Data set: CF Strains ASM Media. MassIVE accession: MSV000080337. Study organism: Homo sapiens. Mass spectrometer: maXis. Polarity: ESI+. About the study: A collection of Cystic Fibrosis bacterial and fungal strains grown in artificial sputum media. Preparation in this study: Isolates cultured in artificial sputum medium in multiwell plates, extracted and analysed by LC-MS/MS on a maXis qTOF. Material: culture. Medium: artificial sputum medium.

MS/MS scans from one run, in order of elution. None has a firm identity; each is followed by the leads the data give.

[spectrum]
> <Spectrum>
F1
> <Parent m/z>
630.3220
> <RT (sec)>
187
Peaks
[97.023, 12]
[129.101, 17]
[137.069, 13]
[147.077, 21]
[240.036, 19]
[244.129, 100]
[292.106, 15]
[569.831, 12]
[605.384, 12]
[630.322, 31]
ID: Not annotated.

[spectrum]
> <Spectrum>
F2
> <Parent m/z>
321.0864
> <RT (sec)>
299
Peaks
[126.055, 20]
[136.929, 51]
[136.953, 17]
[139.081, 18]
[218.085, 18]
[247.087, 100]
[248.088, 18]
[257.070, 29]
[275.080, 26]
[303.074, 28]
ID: Fragment formulas: 275.080 C17H11N2O2+, 257.070 C17H9N2O+, 247.087 C16H11N2O+. Ion formula probably C18H13N2O4+.

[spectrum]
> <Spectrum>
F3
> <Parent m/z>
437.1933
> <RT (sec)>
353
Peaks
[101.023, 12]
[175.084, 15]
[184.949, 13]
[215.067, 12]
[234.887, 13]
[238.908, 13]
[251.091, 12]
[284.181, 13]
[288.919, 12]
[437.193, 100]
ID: Ion formula probably C24H30NaO6+. A better scan would help confirm this. Some main peaks are unassigned, so the spectrum may be mixed.
